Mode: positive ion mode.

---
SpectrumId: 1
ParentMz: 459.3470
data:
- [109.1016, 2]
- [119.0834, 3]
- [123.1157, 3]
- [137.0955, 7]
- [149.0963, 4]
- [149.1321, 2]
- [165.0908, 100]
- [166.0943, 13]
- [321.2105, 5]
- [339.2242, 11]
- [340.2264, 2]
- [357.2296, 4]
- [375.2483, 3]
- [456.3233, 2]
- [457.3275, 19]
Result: Likely formula C29H46O4 ([M+H]+, ion C29H47O4+). Class: Prenol lipids. A better scan would help confirm this. (p = 0.84). Observed at 423 s.
Peak assignments: 137.0955: C9H13O+ | 149.0963: C10H13O+ | 165.0908: C10H13O2+

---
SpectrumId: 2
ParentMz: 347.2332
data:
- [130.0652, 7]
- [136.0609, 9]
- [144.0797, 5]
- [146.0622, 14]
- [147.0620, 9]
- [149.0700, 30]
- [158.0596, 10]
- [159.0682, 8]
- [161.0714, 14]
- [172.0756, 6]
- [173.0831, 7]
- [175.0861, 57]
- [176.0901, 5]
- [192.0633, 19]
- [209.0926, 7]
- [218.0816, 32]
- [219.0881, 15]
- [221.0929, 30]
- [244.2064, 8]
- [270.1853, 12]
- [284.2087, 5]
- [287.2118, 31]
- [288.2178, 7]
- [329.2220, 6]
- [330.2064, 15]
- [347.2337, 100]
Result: Likely formula C20H30N2O3 ([M+H]+, ion C20H31N2O3+). (p = 0.88). Observed at 312 s.
Peak assignments: 130.0652: C9H8N+ | 158.0596: C10H8NO+ | 159.0682: C10H9NO+• | 161.0714: C9H9N2O+ | 172.0756: C11H10NO+ | 173.0831: C11H11NO+• | 175.0861: C10H11N2O+ | 209.0926: C10H13N2O3+ | 218.0816: C12H12NO3+ | 221.0929: C11H13N2O3+ | 244.2064: C17H26N+ | 270.1853: C18H24NO+ | 287.2118: C18H27N2O+ | 329.2220: C20H29N2O2+ | 330.2064: C20H28NO3+ | 347.2337: C20H31N2O3+ (precursor)

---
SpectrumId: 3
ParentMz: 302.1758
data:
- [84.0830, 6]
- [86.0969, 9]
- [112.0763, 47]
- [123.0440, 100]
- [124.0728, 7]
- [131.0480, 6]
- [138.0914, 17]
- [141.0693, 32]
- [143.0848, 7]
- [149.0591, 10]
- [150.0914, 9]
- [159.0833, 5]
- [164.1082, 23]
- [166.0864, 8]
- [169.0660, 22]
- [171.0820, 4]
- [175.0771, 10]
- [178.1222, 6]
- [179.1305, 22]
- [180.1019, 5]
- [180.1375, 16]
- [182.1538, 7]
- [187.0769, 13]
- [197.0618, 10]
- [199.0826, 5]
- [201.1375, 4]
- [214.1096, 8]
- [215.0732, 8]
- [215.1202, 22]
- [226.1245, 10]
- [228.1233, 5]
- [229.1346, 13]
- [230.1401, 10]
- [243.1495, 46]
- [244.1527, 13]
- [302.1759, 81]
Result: Likely formula C18H23NO3 ([M+H]+, ion C18H24NO3+). A better scan would help confirm this. (p = 0.79). Observed at 286 s.
Possible structures for C18H23NO3 [M+H]+ (probability): O=C(C=CC=CCCc1ccc(O)c(O)c1)N1CCCCC1 (in silico): 14% | other: 86%
Peak assignments: 86.0969: C5H12N+ | 112.0763: C6H10NO+ | 123.0440: C7H7O2+ | 138.0914: C8H12NO+ | 141.0693: C11H9+ | 143.0848: C11H11+ | 149.0591: C9H9O2+ | 150.0914: C9H12NO+ | 164.1082: C10H14NO+ | 166.0864: C9H12NO2+ | 169.0660: C12H9O+ | 178.1222: C11H16NO+ | 179.1305: C11H17NO+• | 180.1019: C10H14NO2+ | 182.1538: C11H20NO+ | 302.1759: C18H24NO3+ (precursor)

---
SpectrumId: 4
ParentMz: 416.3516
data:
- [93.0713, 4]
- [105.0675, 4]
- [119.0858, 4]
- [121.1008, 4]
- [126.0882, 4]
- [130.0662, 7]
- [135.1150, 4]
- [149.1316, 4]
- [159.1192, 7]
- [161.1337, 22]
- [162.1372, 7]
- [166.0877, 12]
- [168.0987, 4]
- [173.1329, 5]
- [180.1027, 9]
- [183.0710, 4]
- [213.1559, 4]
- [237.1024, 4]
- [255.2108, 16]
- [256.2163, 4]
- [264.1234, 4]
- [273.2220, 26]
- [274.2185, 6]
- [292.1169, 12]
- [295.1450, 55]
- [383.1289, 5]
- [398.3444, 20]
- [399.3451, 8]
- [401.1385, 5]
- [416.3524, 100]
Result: Tentative composition C27H46NO2+. A better scan would help confirm this. Observed at 300 s.

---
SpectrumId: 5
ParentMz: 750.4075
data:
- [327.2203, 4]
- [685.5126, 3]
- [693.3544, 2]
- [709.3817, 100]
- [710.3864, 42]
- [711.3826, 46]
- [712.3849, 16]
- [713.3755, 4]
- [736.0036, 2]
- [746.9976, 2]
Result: Ranked ion formulas (unconfirmed): C39H60NO13+ 0.30. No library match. Observed at 712 s.

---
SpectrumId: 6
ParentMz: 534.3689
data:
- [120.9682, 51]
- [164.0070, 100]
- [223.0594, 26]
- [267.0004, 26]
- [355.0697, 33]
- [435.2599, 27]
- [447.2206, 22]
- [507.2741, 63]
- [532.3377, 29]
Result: Tentative composition C29H54NNaO4P+. A better scan would help confirm this. Observed at 497 s.

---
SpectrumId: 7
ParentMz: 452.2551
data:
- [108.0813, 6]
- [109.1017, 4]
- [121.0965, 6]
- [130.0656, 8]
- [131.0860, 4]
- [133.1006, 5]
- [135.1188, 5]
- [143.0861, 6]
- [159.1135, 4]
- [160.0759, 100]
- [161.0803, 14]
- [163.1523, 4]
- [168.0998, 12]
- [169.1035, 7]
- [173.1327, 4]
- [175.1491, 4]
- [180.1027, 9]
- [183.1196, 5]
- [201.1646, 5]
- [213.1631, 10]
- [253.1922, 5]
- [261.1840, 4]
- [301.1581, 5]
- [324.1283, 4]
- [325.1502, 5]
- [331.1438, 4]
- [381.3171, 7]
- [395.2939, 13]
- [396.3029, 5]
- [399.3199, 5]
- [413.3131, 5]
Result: Tentative composition C26H34N3O4+. (p = 0.56). Observed at 310 s.
Peak assignments: 108.0813: C7H10N+ | 121.0965: C4H13N2O2+ | 130.0656: C9H8N+ | 133.1006: C10H13+ | 143.0861: C11H11+ | 159.1135: C7H15N2O2+ | 160.0759: C10H10NO+ | 173.1327: C13H17+ | 175.1491: C13H19+ | 180.1027: C10H14NO2+ | 201.1646: C15H21+ | 213.1631: C16H21+ | 253.1922: C14H25N2O2+

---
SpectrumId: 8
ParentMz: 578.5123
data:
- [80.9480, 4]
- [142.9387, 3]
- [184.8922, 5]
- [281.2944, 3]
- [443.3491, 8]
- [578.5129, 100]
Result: Ion formula C34H69NNaO4+; adduct and structure open. Another ion of the same compound would help confirm this. Observed at 598 s.

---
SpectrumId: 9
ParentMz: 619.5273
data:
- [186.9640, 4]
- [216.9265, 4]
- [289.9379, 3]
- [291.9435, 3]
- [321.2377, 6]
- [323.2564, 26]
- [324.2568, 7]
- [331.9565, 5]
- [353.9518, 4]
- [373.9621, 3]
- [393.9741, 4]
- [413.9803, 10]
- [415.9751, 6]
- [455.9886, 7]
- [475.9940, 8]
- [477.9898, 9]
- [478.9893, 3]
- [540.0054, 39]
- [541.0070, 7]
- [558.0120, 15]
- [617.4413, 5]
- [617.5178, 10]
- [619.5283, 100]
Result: Tentative composition C37H72NaO5+. Another ion of the same compound would help confirm this. Observed at 653 s.

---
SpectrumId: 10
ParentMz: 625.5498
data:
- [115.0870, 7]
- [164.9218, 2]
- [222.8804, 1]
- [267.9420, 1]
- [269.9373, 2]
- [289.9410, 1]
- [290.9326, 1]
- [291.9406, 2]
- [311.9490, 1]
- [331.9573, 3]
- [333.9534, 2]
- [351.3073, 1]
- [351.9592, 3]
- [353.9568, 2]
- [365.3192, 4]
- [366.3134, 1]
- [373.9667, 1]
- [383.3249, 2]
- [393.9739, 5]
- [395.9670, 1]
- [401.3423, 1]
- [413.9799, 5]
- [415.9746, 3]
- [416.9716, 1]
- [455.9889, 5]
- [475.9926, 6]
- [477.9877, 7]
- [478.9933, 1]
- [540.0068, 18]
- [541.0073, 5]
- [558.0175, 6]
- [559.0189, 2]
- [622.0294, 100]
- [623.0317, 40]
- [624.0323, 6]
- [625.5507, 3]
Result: Ion formula C37H73N2O5+; adduct and structure open. Much of the strong signal is not assigned to this ion. Observed at 551 s.

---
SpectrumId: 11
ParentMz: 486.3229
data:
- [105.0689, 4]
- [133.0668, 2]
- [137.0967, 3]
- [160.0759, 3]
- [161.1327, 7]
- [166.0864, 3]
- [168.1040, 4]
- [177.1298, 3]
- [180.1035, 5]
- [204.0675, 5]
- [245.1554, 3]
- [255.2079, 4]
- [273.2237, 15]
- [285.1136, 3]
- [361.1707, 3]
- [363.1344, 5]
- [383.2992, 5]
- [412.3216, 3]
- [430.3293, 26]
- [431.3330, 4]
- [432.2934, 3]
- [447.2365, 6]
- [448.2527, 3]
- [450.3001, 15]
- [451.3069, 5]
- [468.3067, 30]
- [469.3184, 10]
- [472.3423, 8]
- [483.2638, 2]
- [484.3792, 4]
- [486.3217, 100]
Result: Ion formula C29H44NO5+; adduct and structure open. A better scan would help confirm this. Observed at 278 s.

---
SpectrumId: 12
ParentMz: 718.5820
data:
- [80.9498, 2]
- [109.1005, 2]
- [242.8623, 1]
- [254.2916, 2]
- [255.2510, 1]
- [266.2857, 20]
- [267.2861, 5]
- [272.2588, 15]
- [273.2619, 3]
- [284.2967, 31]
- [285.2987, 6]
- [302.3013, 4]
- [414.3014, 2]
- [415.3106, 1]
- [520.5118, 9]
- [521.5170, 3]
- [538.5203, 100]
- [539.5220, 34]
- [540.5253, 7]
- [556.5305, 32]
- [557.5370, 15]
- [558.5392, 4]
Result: A weak lead: HexCer 34:0;O3, C40H79NO9, [M+H]+. (p = 0.57). Observed at 581 s.
Peak assignments: 272.2588: C16H34NO2+ | 538.5203: C34H68NO3+ | 556.5305: C34H70NO4+

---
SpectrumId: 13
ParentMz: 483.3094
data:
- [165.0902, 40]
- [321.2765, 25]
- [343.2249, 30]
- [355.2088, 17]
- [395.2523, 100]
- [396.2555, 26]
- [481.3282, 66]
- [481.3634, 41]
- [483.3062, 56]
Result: Ion formula C28H44NaO5+; adduct and structure open. Another ion of the same compound would help confirm this. Observed at 430 s.

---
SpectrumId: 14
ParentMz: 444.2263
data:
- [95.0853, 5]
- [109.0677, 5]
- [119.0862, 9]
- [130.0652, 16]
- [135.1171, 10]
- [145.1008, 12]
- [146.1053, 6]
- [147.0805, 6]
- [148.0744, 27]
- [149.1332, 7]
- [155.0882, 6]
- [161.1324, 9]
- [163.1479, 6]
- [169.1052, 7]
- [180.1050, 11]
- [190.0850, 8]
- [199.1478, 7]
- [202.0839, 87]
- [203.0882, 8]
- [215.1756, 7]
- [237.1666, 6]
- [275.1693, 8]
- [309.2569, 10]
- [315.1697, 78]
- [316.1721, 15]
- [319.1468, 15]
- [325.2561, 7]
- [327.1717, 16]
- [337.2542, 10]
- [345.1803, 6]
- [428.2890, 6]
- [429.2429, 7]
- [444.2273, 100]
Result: Tentative composition C25H31N3NaO3+. (p = 0.89). Observed at 303 s.
Peak assignments: 95.0853: C7H11+ | 119.0862: C9H11+ | 130.0652: C9H8N+ | 135.1171: C10H15+ | 145.1008: C11H13+ | 147.0805: C10H11O+ | 148.0744: C7H11NNaO+ | 149.1332: C11H17+ | 161.1324: C12H17+ | 163.1479: C12H19+ | 190.0850: C9H13NNaO2+ | 199.1478: C15H19+ | 202.0839: C10H13NNaO2+ | 215.1756: C11H23N2O2+ | 444.2273: C25H31N3NaO3+ (precursor)

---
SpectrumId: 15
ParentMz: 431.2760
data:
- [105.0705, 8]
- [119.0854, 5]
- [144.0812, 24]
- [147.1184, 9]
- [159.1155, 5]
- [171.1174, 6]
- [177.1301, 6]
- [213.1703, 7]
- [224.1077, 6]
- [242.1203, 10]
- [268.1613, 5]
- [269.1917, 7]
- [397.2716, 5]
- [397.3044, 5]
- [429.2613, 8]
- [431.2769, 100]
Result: By mass alone: 171.1174 C13H15+, 144.0812 C10H10N+, 119.0854 C9H11+. No formula scored well. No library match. Observed at 308 s.

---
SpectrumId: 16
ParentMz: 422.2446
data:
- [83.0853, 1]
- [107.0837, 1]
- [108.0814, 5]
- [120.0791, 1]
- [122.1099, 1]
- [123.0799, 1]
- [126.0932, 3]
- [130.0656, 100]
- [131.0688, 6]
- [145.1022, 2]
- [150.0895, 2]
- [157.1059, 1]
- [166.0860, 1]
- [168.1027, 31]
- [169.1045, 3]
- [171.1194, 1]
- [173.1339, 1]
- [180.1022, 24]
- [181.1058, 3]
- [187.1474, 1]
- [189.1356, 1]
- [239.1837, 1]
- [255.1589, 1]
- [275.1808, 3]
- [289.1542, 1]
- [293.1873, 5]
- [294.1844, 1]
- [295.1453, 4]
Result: Likely formula C25H31N3O3 ([M+H]+, ion C25H32N3O3+). (p = 0.90). Observed at 304 s.
Peak assignments: 108.0814: C7H10N+ | 130.0656: C9H8N+ | 168.1027: C9H14NO2+ | 180.1022: C10H14NO2+ | 293.1873: C16H25N2O3+

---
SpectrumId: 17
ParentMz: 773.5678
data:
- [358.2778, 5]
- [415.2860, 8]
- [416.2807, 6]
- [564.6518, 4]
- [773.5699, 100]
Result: Tentative composition C48H78NaO6+. Another ion of the same compound would help confirm this. Observed at 577 s.

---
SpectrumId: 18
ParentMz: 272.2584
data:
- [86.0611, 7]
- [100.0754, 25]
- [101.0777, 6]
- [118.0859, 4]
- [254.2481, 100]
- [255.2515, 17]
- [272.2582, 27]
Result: Likely formula C16H33NO2 ([M+H]+, ion C16H34NO2+). (p = 0.81). Observed at 315 s.
Possible structures for C16H33NO2 [M+H]+ (probability): CCCCCCCCCCCCN1CCOC(O)C1 (in silico): 11% | other: 89%
Peak assignments: 86.0611: C4H8NO+ | 100.0754: C5H10NO+ | 118.0859: C5H12NO2+ | 254.2481: C16H32NO+ | 272.2582: C16H34NO2+ (precursor)

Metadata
Source: Homo sapiens
Mass spectrometer: maXis
Study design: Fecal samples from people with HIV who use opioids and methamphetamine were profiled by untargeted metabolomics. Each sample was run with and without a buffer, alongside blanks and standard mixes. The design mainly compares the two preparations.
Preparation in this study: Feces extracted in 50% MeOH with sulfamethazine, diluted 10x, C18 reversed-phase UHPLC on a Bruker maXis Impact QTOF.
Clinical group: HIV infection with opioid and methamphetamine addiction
Material: feces
Method: C18 RP-UHPLC, Bruker maXis Impact
Extract: 50% methanol
Treatment: no buffer
Title: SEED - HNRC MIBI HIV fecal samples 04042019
